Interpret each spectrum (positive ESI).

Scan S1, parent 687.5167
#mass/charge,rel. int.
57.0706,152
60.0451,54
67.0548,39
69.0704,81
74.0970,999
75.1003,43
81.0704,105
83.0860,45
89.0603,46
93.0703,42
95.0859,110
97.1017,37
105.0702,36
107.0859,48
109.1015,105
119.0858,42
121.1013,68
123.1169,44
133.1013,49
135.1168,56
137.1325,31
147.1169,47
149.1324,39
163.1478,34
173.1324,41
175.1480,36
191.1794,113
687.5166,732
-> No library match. No confident formula. By mass alone: 109.1015 C8H13+, 95.0859 C7H11+, 81.0704 C6H9+. Retention time: 762 s.

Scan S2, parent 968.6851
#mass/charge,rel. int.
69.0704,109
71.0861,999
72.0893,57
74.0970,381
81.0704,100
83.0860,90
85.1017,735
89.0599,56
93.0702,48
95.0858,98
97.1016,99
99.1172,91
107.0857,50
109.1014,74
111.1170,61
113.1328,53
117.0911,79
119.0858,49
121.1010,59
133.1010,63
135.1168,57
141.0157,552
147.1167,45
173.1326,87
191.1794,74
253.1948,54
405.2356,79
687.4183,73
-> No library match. No confident formula. By mass alone: 85.1017 C6H13+, 81.0704 C6H9+, 74.0970 C4H12N+. Retention time: 763 s.

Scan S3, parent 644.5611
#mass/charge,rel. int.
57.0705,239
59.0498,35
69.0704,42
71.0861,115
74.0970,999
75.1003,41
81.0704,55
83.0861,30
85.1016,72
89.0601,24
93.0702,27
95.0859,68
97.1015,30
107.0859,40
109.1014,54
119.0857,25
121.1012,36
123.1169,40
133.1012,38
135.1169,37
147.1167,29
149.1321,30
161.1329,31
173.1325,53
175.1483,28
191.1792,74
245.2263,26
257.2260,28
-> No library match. No confident formula. By mass alone: 95.0859 C7H11+, 85.1016 C6H13+, 74.0970 C4H12N+. Retention time: 763 s.

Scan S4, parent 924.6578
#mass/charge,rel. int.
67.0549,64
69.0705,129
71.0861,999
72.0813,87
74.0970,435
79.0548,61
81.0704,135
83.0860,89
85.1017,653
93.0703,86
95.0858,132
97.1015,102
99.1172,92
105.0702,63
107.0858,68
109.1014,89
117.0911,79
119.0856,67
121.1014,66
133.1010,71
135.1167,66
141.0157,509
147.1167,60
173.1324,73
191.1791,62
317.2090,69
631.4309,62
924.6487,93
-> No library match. No confident formula. By mass alone: 95.0858 C7H11+, 85.1017 C6H13+, 81.0704 C6H9+. Retention time: 765 s.

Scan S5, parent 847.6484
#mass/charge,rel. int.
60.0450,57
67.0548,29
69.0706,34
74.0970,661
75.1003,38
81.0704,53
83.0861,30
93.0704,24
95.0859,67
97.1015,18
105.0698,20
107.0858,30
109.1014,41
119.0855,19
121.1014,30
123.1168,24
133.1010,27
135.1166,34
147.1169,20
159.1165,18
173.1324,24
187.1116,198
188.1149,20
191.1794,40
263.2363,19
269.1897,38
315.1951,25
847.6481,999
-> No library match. No confident formula. By mass alone: 95.0859 C7H11+, 81.0704 C6H9+, 74.0970 C4H12N+. Retention time: 765 s.

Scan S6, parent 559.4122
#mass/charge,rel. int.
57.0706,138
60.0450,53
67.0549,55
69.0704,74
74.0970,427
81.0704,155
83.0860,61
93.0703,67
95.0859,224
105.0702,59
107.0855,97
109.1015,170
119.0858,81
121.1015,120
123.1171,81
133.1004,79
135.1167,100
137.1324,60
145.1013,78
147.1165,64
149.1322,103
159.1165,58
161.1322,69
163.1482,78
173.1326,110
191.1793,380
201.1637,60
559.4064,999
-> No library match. No confident formula. By mass alone: 109.1015 C8H13+, 107.0855 C8H11+, 95.0859 C7H11+. Retention time: 766 s.

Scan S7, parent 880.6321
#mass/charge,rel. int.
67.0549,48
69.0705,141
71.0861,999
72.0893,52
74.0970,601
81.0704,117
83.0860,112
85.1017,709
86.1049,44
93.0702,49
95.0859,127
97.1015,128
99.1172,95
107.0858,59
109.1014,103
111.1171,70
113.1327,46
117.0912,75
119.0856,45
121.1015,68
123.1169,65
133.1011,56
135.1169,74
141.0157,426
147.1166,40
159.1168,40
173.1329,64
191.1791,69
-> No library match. No confident formula. By mass alone: 97.1015 C7H13+, 95.0859 C7H11+, 85.1017 C6H13+. Retention time: 766 s.

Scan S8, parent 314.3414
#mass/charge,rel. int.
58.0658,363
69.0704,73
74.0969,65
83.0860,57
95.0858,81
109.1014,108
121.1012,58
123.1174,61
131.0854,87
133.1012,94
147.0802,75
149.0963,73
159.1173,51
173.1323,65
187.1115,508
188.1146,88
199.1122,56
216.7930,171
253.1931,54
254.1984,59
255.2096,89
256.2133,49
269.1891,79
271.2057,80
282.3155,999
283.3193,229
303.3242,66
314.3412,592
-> Fragments: 282.3155 C19H40N+, 109.1014 C8H13+, 58.0658 C3H8N+. Ion C20H44NO+, likely [M+H]+ of C20H43NO; structure open. (p = 0.80). Retention time: 767 s.

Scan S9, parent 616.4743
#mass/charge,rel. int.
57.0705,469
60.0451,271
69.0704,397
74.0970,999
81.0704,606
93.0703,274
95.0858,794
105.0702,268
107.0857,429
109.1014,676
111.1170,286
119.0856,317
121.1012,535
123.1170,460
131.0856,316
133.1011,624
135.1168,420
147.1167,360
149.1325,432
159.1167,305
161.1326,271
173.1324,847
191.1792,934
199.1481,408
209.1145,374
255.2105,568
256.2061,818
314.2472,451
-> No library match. No confident formula. By mass alone: 109.1014 C8H13+, 95.0858 C7H11+, 74.0970 C4H12N+. Retention time: 767 s.

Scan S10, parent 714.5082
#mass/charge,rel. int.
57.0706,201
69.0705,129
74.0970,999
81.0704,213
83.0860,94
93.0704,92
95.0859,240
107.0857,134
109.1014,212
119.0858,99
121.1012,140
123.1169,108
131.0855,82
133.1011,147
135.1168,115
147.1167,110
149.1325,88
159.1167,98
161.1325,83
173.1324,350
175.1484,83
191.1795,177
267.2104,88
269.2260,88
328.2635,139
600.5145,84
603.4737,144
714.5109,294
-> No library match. No confident formula. By mass alone: 109.1014 C8H13+, 95.0859 C7H11+, 81.0704 C6H9+. Retention time: 767 s.

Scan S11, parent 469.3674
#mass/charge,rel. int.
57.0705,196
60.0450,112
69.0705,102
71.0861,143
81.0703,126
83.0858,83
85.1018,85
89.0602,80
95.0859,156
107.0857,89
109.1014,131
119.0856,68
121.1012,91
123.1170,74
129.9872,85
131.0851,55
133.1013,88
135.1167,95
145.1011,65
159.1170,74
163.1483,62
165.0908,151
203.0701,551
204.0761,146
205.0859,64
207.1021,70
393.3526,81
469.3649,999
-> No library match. No confident formula. By mass alone: 109.1014 C8H13+, 95.0859 C7H11+, 71.0861 C5H11+. Retention time: 767 s.

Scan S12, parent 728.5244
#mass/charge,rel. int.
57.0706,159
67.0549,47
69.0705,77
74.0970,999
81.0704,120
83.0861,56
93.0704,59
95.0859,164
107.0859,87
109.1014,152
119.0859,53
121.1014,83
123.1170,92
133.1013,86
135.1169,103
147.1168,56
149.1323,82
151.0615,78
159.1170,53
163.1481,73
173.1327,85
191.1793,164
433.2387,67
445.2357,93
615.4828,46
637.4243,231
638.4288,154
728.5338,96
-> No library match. No confident formula. By mass alone: 109.1014 C8H13+, 95.0859 C7H11+, 81.0704 C6H9+. Retention time: 768 s.

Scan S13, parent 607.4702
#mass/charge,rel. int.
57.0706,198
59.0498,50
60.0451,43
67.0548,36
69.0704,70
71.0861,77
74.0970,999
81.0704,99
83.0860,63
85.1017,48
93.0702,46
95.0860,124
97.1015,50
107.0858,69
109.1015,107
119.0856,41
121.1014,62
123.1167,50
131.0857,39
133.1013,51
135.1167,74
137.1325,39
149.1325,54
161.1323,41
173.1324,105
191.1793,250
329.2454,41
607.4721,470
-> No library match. No confident formula. By mass alone: 109.1015 C8H13+, 107.0858 C8H11+, 95.0860 C7H11+. Retention time: 768 s.

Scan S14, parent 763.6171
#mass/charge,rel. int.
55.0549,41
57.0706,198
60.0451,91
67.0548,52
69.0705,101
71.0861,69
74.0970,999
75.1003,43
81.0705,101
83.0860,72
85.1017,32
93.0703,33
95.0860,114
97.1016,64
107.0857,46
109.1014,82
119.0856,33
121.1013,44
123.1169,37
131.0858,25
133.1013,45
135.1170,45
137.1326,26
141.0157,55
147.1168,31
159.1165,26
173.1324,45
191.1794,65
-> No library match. No confident formula. By mass alone: 109.1014 C8H13+, 95.0860 C7H11+, 83.0860 C6H11+. Retention time: 768 s.

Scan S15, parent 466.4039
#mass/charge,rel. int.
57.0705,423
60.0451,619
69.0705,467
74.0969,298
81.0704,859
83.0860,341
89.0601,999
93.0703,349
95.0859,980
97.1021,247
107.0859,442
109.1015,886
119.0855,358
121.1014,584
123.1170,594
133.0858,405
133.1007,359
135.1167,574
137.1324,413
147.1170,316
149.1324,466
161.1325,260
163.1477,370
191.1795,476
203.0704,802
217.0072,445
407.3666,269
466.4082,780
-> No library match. No confident formula. By mass alone: 109.1015 C8H13+, 95.0859 C7H11+, 89.0601 C4H9O2+. Retention time: 768 s.

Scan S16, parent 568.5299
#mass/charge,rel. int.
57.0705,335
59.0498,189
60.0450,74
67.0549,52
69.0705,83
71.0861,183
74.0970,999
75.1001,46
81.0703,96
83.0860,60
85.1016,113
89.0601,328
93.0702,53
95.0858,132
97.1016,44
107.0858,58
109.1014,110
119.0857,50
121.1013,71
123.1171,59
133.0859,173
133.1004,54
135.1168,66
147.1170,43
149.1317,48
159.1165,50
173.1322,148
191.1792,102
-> Main product ions: 59.0498 C3H7O+, 57.0705 C4H9+. Tentative composition C35H70NO4+. (p = 0.87). Retention time: 768 s.

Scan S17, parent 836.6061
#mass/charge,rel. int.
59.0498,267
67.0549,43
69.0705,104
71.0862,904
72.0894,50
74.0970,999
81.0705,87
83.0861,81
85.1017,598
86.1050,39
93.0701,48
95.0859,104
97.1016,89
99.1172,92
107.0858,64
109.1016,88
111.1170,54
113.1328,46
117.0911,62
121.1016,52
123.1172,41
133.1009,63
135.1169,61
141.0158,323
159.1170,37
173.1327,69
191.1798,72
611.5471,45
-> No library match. No confident formula. By mass alone: 99.1172 C7H15+, 95.0859 C7H11+, 85.1017 C6H13+. Retention time: 768 s.

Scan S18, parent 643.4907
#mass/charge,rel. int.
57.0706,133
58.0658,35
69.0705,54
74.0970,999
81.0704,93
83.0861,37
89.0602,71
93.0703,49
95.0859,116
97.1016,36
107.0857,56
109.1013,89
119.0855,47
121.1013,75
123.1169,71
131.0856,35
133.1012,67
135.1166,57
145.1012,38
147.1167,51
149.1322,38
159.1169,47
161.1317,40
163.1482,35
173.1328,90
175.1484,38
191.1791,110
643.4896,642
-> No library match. No confident formula. By mass alone: 95.0859 C7H11+, 81.0704 C6H9+, 74.0970 C4H12N+. Retention time: 769 s.

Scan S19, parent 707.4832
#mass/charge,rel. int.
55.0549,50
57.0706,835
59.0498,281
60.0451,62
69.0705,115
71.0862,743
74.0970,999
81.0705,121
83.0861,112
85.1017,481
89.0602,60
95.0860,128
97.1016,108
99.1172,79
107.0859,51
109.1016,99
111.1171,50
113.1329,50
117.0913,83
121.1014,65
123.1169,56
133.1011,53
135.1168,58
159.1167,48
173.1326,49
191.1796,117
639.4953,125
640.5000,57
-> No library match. No confident formula. By mass alone: 95.0860 C7H11+, 85.1017 C6H13+, 83.0861 C6H11+. Retention time: 770 s.

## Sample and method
Source given for the study: environmental samples
MS platform: Q Exactive HF
Preparation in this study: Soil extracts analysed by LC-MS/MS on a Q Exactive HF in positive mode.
Method: positive mode LC-MS/MS, Q Exactive HF
Material: forest soil
Setting: forest
Dataset: Tuebingen Forest Soil Meta-Metabolome
